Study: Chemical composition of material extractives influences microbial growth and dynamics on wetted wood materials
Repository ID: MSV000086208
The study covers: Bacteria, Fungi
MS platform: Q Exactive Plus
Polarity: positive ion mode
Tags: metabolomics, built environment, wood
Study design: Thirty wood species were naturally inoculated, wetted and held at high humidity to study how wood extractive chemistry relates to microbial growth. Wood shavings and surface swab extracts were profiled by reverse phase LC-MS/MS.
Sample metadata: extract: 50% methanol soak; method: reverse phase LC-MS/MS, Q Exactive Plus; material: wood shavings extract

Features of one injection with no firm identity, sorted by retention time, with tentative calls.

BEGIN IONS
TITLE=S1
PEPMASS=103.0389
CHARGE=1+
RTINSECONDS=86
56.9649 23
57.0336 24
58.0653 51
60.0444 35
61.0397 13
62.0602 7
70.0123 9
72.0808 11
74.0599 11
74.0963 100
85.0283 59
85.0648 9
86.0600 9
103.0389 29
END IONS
Ion formula C4H7O3+; adduct and structure open. May be an in-source fragment.

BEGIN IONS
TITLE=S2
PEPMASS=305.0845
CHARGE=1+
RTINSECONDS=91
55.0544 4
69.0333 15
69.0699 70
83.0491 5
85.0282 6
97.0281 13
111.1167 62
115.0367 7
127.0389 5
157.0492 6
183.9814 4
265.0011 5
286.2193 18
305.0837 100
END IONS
Ranked ion formulas (unconfirmed): C12H17O9+ (score 0.56, explains 63%); C10H18NaO9+ (score 0.23, explains 70%); C16H17O4S+ (score 0.21, explains 69%). If right, neutral C12H16O9, [M+H]+. Assuming C12H17O9+: assigned ions: 157.0492 C7H9O4+, 127.0389 C6H7O3+, 111.1167 C8H15+, 97.0281 C5H5O2+, 85.0282 C4H5O2+, 83.0491 C5H7O+, 69.0699 C5H9+, 69.0333 C4H5O+, 55.0544 C4H7+.

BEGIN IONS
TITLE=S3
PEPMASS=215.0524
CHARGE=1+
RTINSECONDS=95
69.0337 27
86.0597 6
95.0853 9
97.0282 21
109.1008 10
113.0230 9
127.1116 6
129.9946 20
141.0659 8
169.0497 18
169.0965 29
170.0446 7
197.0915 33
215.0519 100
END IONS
Ion formula C7H12NaO6+; adduct and structure open. This ion alone may not settle the call.

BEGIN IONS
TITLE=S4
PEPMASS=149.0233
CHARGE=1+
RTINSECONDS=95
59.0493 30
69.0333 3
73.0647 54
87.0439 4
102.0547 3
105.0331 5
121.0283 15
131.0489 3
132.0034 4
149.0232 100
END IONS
Ion formula C8H5O3+; adduct and structure open. A better scan would help confirm this.

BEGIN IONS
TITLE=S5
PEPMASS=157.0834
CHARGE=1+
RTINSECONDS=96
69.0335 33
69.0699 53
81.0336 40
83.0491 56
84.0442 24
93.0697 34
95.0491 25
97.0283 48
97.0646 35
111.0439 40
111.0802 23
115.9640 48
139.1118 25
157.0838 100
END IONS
Tentative composition C6H14NaO3+. A better scan would help confirm this.

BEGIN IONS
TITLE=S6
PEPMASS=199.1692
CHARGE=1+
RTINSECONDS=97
69.0334 10 C4H5O+
69.0699 100 C5H9+
74.0962 21
81.0697 8 C6H9+
83.0853 10 C6H11+
85.0283 26 C4H5O2+
95.0489 8 C6H7O+
96.9609 9
111.1167 42 C8H15+
121.1010 9 C9H13+
127.0386 14
128.9506 9
140.0466 31
182.0441 17
END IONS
Ion C12H23O2+, likely [M+H]+ of C12H22O2; structure open.

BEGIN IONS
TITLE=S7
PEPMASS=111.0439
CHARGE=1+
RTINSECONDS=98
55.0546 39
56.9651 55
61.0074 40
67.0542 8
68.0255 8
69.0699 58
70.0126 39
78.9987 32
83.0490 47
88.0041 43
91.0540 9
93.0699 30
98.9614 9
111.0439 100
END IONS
Ion C6H7O2+, likely [M+H]+ of C6H6O2; structure open.

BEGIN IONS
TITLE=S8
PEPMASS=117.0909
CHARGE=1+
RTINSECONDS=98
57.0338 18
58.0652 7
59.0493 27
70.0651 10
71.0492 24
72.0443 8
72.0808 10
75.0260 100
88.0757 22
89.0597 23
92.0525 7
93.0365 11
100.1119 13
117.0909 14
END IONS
Tentative composition C6H13O2+. A better scan would help confirm this.

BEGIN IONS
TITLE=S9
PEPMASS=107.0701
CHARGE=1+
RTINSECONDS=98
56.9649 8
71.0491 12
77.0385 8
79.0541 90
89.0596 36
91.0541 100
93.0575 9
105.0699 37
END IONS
Ion formula C4H11O3+; adduct and structure open. Much of the strong signal is not assigned to this ion.

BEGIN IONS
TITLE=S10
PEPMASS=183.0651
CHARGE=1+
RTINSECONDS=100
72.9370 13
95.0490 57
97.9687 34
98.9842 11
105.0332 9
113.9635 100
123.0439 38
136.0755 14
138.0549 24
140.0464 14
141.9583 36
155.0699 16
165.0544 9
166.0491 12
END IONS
Ion C9H11O4+, likely [M+H]+ of C9H10O4; structure open. Much of the strong signal is not assigned to this ion.

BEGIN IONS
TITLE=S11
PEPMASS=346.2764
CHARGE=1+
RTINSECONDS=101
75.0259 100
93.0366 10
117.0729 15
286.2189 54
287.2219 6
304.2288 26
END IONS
Ranked ion formulas (unconfirmed): C19H40NO2S+ (score 0.13, explains 74%). Neutral losses: C3H6 to 304.2288.

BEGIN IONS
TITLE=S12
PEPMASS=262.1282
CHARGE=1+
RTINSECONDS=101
121.0647 5 C8H9O+
137.0596 5 C8H9O2+
149.0595 15 C9H9O2+
155.0702 6 C8H11O3+
159.0435 6 C10H7O2+
167.0700 100 C9H11O3+
168.0735 5
177.0544 60 C10H9O3+
178.0578 5
209.0804 32 C11H13O4+
227.0910 10 C11H15O5+
END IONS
Tentatively 1-(4-hydroxy-3,5-dimethoxyphenyl)propane-1,2,3-triol, COc1cc(C(O)C(O)CO)cc(OC)c1O (C11H16O6, [M+NH4]+). Likely class: Phenols.
Ranked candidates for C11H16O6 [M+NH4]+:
  1-(4-hydroxy-3,5-dimethoxyphenyl)propane-1,2,3-triol, COc1cc(C(O)C(O)CO)cc(OC)c1O 52%
  not listed 48%

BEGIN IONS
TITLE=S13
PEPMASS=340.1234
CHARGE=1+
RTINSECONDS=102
57.0335 11 C3H5O+
69.0336 20 C4H5O+
71.0127 64 C3H3O2+
83.0490 77 C5H7O+
85.0282 100 C4H5O2+
97.0281 15 C5H5O2+
97.0648 20 C6H9O+
99.0438 11 C5H7O2+
111.0439 49 C6H7O2+
113.0230 16 C5H5O3+
125.0594 12 C7H9O2+
143.0697 23 C7H11O3+
157.0492 74 C7H9O4+
171.0649 59 C8H11O4+
END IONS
Ion C12H22NO10+, likely [M+NH4]+ of C12H18O10; structure open.
Ranked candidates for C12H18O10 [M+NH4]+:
  Lepidimoic acid, CC1OC(O)C(OC2OC(C(=O)O)=CC(O)C2O)C(O)C1O 17%
  CC(O)C(O)C(O)C(C=O)OC1OC(C(=O)O)=CC(O)C1O 3%
  not listed 80%

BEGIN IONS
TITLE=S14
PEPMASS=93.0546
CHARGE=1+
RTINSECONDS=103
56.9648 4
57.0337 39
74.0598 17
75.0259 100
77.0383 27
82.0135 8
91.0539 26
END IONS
Ion formula C3H9O3+; adduct and structure open. Much of the strong signal is not assigned to this ion.

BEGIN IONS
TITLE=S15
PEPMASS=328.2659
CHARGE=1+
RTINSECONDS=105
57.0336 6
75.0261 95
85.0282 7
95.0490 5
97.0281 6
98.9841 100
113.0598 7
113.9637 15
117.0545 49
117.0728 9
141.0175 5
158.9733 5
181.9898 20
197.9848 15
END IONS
Fragments with one fitting formula: 117.0545 C5H9O3+, 113.0598 C6H9O2+, 85.0282 C4H5O2+, 57.0336 C3H5O+.

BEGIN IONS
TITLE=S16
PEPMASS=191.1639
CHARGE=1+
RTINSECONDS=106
57.0702 15 C4H9+
59.0494 100 C3H7O+
69.0335 7 C4H5O+
85.0285 10
95.0126 11
99.0439 10
105.9626 8
125.0232 8
128.0339 7
132.0291 7
143.0340 7
146.0447 7
146.0811 14
155.0334 7
END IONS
Ion C10H23O3+, likely [M+H]+ of C10H22O3; structure open.

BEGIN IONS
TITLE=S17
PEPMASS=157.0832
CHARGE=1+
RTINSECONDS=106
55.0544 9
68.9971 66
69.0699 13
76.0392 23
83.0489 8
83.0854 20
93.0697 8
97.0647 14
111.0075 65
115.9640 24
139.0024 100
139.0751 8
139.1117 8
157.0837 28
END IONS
Tentative composition C6H14NaO3+. A better scan would help confirm this. Much of the strong signal is not assigned to this ion.

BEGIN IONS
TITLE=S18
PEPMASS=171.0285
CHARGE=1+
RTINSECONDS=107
69.0699 37
83.0854 20
84.0443 34
107.0127 26
107.0856 22
109.0283 62 C6H5O2+
111.0804 19
124.0757 31
125.0233 40 C6H5O3+
125.0960 19
127.0390 100 C6H7O3+
130.0499 32
153.0182 81 C7H5O4+
171.0284 39 C7H7O5+ (precursor)
END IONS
Tentatively Gallic acid, O=C(O)c1cc(O)c(O)c(O)c1 or a related isomer (C7H6O5, [M+H]+).
Ranked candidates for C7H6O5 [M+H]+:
  Gallic acid, O=C(O)c1cc(O)c(O)c(O)c1 36%
  7-oxabicyclo[4.2.0]octa-1(6),2,4-triene-4,5,8,8-tetrol, Oc1ccc2c(c1O)OC2(O)O 4%
  not listed 60%

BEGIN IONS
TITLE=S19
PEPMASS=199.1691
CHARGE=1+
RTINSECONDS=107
69.0699 100 C5H9+
74.0963 18
83.0853 8 C6H11+
95.0489 10 C6H7O+
96.9608 8
111.1166 39 C8H15+
121.1010 5 C9H13+
128.9507 10
138.0629 11
140.0465 27
153.1021 12
154.0496 4
181.0973 13
182.0445 9
END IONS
Ion C12H23O2+, likely [M+H]+ of C12H22O2; structure open.

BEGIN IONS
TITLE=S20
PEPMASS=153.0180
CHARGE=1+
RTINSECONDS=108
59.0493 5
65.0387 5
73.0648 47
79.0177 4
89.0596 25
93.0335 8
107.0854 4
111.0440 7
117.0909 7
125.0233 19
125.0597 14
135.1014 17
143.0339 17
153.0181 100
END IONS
Tentative composition C7H5O4+.

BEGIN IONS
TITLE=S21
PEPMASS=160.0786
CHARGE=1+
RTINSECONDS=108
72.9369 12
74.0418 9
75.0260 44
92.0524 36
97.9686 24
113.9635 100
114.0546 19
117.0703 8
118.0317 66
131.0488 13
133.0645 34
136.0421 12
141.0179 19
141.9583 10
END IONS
Neutral losses: C3H6 to 118.0317.

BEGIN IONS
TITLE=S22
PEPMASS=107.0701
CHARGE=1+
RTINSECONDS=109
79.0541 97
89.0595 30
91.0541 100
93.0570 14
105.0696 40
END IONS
Ion formula C4H11O3+; adduct and structure open. Much of the strong signal is not assigned to this ion.

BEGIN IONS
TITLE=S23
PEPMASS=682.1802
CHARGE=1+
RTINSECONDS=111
97.0282 7 C5H5O2+
127.0388 8 C6H7O3+
153.0179 100 C7H5O4+
171.0285 26 C7H7O5+
297.0598 38 C13H13O8+
315.0701 26 C13H15O9+
END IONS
Ion C26H36NO20+, likely [2M+NH4]+ of C13H16O10; structure open. This ion alone may not settle the call.

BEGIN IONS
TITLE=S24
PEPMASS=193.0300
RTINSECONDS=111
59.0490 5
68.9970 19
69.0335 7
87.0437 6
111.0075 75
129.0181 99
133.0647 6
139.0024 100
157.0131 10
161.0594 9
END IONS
Fragments with one fitting formula: 69.0335 C4H5O+.

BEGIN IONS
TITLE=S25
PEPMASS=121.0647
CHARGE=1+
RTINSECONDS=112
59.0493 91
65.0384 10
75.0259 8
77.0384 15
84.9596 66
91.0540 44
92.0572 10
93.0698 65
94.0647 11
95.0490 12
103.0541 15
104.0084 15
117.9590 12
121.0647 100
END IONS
Ion formula C8H9O+; adduct and structure open. A better scan would help confirm this.

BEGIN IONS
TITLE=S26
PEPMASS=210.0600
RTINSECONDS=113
68.9972 4 C3HO2+
111.0076 33 C5H3O3+
121.0646 6
129.0181 100 C5H5O4+
130.0216 4
131.0492 5
139.0024 57
147.0288 17 C5H7O5+
149.0599 13
157.0127 20 C6H5O5+
159.0444 6
175.0235 9 C6H7O6+
177.0544 35
178.0582 6
END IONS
Likely Citric acid, O=C(O)CC(O)(CC(=O)O)C(=O)O (C6H8O7, [M+NH4]+). Likely class: Carboxylic acids and derivatives.
Ranked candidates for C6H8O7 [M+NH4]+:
  Citric acid, O=C(O)CC(O)(CC(=O)O)C(=O)O 80%
  not listed 20%

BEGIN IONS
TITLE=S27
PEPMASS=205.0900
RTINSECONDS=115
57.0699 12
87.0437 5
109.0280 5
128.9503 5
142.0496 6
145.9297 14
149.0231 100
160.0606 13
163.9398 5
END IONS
Fragments with one fitting formula: 87.0437 C4H7O2+, 57.0699 C4H9+.

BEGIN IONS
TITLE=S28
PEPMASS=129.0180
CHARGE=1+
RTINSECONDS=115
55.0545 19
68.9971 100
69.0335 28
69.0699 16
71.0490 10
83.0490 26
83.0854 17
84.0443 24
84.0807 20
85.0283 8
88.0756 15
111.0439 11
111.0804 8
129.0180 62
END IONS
Neutral losses: C2H4O2 to 68.9971. Fragments with one fitting formula: 85.0283 C4H5O2+.

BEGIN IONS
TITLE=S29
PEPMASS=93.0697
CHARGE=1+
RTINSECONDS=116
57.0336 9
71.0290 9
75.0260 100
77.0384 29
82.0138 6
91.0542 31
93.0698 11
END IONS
Ion formula C7H9+; adduct and structure open. Much of the strong signal is not assigned to this ion.
